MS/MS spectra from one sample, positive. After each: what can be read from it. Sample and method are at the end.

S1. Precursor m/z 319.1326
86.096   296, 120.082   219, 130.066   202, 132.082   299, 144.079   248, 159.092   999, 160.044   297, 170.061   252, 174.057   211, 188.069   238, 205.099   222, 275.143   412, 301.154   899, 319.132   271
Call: Likely formula C13H22N2O5S ([M+H]+, ion C13H23N2O5S+). Class: Carboxylic acids and derivatives. This scan alone may not settle the call. RT 2.7 min.
Fragment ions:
86.096 = C5H12N+
120.082 = C8H10N+
130.066 = C9H8N+
159.092 = C10H11N2+
170.061 = C11H8NO+
174.057 = C7H12NO2S+
188.069 = C11H10NO2+
275.143 = C12H23N2O3S+
319.132 = precursor

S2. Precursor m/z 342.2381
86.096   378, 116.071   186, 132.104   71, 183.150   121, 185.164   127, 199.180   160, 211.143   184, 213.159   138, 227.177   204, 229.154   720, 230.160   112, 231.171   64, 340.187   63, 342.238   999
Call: Tentatively Ile-Leu-Pro, CCC(C)C(N)C(=O)NC(CC(C)C)C(=O)N1CCCC1C(=O)O or a related isomer (C17H31N3O4, [M+H]+). RT 2.7 min.
Fragment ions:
86.096 = C5H12N+
116.071 = C5H10NO2+
183.150 = C10H19N2O+
185.164 = C10H21N2O+
199.180 = C11H23N2O+
211.143 = C11H19N2O2+
213.159 = C11H21N2O2+
229.154 = C11H21N2O3+
231.171 = C11H23N2O3+
342.238 = precursor

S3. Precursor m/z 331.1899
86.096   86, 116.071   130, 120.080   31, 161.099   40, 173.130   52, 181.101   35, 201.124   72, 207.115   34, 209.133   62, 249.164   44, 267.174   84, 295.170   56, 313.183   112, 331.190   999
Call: Neutral losses: 2 H2O to 295.170, CH2O2 + H2O to 267.174. Small ions: 120.080 C8H10N+, 116.071 C5H10NO2+, 86.096 C5H12N+. No confident formula. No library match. RT 2.7 min.

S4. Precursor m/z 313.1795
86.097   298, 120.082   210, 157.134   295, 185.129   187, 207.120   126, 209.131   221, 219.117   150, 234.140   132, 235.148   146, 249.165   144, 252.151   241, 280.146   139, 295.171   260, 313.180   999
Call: Neutral losses: CH2O2 + H2O to 249.165. Small ions: 120.082 C8H10N+, 86.097 C5H12N+. No confident formula. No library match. RT 2.8 min.

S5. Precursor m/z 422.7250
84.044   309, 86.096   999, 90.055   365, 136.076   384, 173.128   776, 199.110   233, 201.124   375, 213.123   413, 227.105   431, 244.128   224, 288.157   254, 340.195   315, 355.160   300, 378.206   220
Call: Small ions: 90.055 C3H8NO2+, 86.096 C5H12N+, 84.044 C4H6NO+. No confident formula. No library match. RT 2.8 min.

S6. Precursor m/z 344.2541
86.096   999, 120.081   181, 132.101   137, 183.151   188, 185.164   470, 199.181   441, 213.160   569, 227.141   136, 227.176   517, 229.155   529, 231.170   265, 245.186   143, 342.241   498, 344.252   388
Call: Tentatively Leu-Ile-Val, CCC(C)C(NC(=O)C(N)CC(C)C)C(=O)NC(C(=O)O)C(C)C or a related isomer (C17H33N3O4, [M+H]+). RT 2.8 min.
Fragment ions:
86.096 = C5H12N+
120.081 = C8H10N+
132.101 = C6H14NO2+
185.164 = C10H21N2O+
199.181 = C11H23N2O+
213.160 = C11H21N2O2+
227.141 = C11H19N2O3+
227.176 = C12H23N2O2+
229.155 = C11H21N2O3+
231.170 = C11H23N2O3+
245.186 = C12H25N2O3+
344.252 = precursor

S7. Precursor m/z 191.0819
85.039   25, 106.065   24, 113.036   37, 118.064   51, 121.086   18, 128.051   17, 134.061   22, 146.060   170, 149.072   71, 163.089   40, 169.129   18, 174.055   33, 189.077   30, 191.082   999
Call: Best ion formula, uncertain: C10H11N2O2+. RT 2.9 min.
Fragment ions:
85.039 = C3H5N2O+
106.065 = C7H8N+
118.064 = C8H8N+
146.060 = C9H8NO+
149.072 = C8H9N2O+
174.055 = C10H8NO2+

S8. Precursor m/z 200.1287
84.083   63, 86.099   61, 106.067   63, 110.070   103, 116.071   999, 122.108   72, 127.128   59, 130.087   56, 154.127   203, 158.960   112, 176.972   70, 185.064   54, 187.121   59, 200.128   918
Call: Likely formula C10H17NO3 ([M+H]+, ion C10H18NO3+). RT 2.9 min.
Fragment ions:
116.071 = C5H10NO2+
130.087 = C6H12NO2+
200.128 = precursor

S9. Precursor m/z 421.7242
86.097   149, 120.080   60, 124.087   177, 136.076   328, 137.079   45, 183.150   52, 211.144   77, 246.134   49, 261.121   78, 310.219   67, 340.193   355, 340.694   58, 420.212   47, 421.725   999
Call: Small ions: 136.076 C8H10NO+, 120.080 C8H10N+, 86.097 C5H12N+. No confident formula. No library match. RT 2.9 min.

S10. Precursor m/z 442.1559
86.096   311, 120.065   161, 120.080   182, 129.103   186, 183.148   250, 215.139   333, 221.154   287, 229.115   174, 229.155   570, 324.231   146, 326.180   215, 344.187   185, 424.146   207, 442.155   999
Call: Neutral losses: H2O to 424.146. Small ions: 129.103 C6H13N2O+, 120.080 C8H10N+, 120.065 C4H10NO3+, 86.096 C5H12N+. Formula candidates: C17H24N5O9+ (score 0.09, explains 75%). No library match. RT 2.9 min.

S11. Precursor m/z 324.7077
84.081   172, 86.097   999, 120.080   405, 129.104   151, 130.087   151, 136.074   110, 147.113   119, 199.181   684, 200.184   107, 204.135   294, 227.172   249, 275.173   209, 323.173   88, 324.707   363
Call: Small ions: 120.080 C8H10N+, 86.097 C5H12N+, 84.081 C5H10N+. No confident formula. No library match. RT 2.9 min.

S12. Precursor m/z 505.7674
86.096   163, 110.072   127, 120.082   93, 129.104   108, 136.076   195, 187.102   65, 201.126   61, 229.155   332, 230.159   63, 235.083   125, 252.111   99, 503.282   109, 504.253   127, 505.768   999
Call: Small ions: 120.082 C8H10N+, 86.096 C5H12N+. No confident formula. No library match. RT 2.9 min.

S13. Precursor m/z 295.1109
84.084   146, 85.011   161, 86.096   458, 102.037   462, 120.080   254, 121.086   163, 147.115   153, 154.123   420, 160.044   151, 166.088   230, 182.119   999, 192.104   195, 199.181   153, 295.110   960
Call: Ion formula C14H19N2O3S+; adduct and structure open. This scan alone may not settle the call. RT 2.9 min.

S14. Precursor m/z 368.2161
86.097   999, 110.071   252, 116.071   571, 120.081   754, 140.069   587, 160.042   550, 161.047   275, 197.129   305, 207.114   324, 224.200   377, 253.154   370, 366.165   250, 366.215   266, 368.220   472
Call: Likely formula C18H29N3O5 ([M+H]+, ion C18H30N3O5+). This scan alone may not settle the call. RT 3.0 min.
Fragment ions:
86.097 = C5H12N+
110.071 = C5H8N3+
116.071 = C5H10NO2+
120.081 = C8H10N+
197.129 = C10H17N2O2+
207.114 = C11H15N2O2+
224.200 = C14H26NO+
253.154 = C13H21N2O3+
368.220 = precursor
Structure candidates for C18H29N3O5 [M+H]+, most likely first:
CCC(C)C(NC(=O)C1CCCN1C(C)=O)C(=O)N1CCCC1C(=O)O (in silico) (0.06)
CC(=O)N1CCCC1C(=O)NC(CC(C)C)C(=O)N1CCCC1C(=O)O (in silico) (0.04)
other (0.90)

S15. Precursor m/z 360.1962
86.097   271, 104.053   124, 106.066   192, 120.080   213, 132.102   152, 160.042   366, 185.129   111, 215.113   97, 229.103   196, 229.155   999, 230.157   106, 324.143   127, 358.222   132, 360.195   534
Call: Likely formula C16H29N3O4S ([M+H]+, ion C16H30N3O4S+). This scan alone may not settle the call. RT 3.0 min.
Fragment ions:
86.097 = C5H12N+
104.053 = C4H10NS+
120.080 = C8H10N+
132.102 = C6H14NO2+
160.042 = C6H10NO2S+
185.129 = C9H17N2O2+
229.155 = C11H21N2O3+
360.195 = precursor

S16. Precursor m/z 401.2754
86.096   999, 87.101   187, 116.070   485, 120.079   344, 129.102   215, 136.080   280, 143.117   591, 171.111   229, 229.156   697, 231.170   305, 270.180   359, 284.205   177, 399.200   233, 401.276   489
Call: Best ion formula, uncertain: C19H37N4O5+. RT 3.0 min.
Fragment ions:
86.096 = C5H12N+
116.070 = C5H10NO2+
129.102 = C6H13N2O+
143.117 = C7H15N2O+
229.156 = C11H21N2O3+
231.170 = C11H23N2O3+
270.180 = C13H24N3O3+
401.276 = precursor

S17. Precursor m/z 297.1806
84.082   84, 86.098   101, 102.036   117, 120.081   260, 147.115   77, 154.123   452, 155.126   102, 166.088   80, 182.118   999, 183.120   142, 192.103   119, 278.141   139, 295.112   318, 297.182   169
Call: Likely formula C15H24N2O4 ([M+H]+, ion C15H25N2O4+). This scan alone may not settle the call. RT 3.0 min.
Fragment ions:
84.082 = C5H10N+
120.081 = C8H10N+
154.123 = C9H16NO+
182.118 = C10H16NO2+
297.182 = precursor

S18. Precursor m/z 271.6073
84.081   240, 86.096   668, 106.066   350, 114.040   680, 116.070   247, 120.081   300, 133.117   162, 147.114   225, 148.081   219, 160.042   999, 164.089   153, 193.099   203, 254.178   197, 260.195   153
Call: No confident formula. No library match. RT 3.0 min.

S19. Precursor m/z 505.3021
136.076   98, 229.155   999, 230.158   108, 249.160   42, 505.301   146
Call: Tentatively CCC(C)C(NC(=O)C1CCCN1C(=O)C(NC(=O)C(N)Cc1ccc(O)cc1)C(C)CC)C(=O)O or a related isomer (C26H40N4O6, [M+H]+). Class: Polypeptides. RT 3.0 min.
Fragment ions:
136.076 = C8H10NO+
229.155 = C11H21N2O3+
249.160 = C14H21N2O2+
505.301 = precursor
Structure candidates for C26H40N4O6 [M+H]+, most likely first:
CCC(C)C(NC(=O)C1CCCN1C(=O)C(NC(=O)C(N)Cc1ccc(O)cc1)C(C)CC)C(=O)O (0.38)
CCC(C)C(NC(=O)C1CCCN1C(=O)C(CC(C)C)NC(=O)C(N)Cc1ccc(O)cc1)C(=O)O (in silico) (0.03)
CCC(C)C(NC(=O)C(N)Cc1ccc(O)cc1)C(=O)N1CCCC1C(=O)NC(CC(C)C)C(=O)O (in silico) (0.03)
other (0.56)

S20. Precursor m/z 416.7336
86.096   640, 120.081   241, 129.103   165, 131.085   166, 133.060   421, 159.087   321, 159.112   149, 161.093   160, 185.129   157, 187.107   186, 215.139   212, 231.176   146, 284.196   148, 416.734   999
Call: Small ions: 131.085 C10H11+, 129.103 C6H13N2O+, 120.081 C8H10N+, 86.096 C5H12N+. No confident formula. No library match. RT 3.1 min.

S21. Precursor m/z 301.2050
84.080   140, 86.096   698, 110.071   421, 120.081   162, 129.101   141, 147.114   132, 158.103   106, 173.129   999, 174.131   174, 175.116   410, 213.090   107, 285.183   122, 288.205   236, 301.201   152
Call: Small ions: 86.096 C5H12N+, 84.080 C5H10N+. No confident formula. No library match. RT 3.1 min.

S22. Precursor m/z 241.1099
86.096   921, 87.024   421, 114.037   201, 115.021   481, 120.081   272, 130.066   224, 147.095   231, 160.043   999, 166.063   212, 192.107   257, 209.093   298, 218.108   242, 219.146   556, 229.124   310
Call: Small ions: 130.066 C9H8N+, 120.081 C8H10N+, 86.096 C5H12N+. No confident formula. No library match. RT 3.1 min.

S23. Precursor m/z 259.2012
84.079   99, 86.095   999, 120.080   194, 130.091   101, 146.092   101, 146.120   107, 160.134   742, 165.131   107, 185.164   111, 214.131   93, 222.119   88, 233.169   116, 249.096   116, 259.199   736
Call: Small ions: 160.134 C8H18NO2+. No confident formula. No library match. RT 3.1 min.

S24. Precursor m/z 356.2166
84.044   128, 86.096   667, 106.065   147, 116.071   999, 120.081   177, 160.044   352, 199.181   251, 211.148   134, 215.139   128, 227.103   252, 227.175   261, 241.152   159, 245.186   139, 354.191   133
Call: Best ion formula, uncertain: C17H30N3O5+. This scan alone may not settle the call. RT 3.1 min.
Fragment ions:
84.044 = C4H6NO+
86.096 = C5H12N+
106.065 = C7H8N+
116.071 = C5H10NO2+
120.081 = C8H10N+
199.181 = C11H23N2O+
211.148 = C16H19+
215.139 = C10H19N2O3+
227.103 = C10H15N2O4+
227.175 = C12H23N2O2+
245.186 = C12H25N2O3+

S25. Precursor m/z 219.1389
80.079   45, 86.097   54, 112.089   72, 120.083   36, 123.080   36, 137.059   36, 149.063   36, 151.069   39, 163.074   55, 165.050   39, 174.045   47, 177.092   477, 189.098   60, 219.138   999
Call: Neutral losses: C3H6 to 177.092. Small ions: 86.097 C5H12N+. No confident formula. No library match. RT 3.2 min.

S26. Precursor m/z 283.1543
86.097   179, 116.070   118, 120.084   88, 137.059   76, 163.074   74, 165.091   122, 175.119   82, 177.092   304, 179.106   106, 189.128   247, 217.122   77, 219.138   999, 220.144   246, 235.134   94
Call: Neutral losses: CH2O2 + H2O to 219.138. Small ions: 86.097 C5H12N+. No confident formula. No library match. RT 3.2 min.

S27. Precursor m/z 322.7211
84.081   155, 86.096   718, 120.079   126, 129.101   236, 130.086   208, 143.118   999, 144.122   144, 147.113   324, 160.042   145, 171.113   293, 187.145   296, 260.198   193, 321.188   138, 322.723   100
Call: Small ions: 86.096 C5H12N+, 84.081 C5H10N+. No confident formula. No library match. RT 3.2 min.

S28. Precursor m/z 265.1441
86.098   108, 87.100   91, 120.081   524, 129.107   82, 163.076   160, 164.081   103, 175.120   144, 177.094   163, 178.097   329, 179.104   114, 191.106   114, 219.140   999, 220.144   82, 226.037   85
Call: Neutral losses: CH2O2 to 219.140. Small ions: 120.081 C8H10N+, 86.098 C5H12N+. No confident formula. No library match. RT 3.2 min.

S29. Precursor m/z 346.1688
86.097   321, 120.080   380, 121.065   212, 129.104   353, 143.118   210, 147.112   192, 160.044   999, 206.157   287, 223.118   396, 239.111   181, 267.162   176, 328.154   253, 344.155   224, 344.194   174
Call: Small ions: 147.112 C6H15N2O2+, 121.065 C8H9O+, 86.097 C5H12N+. No confident formula. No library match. RT 3.2 min.

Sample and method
Source: Mus musculus
Instrument: maXis
Preparation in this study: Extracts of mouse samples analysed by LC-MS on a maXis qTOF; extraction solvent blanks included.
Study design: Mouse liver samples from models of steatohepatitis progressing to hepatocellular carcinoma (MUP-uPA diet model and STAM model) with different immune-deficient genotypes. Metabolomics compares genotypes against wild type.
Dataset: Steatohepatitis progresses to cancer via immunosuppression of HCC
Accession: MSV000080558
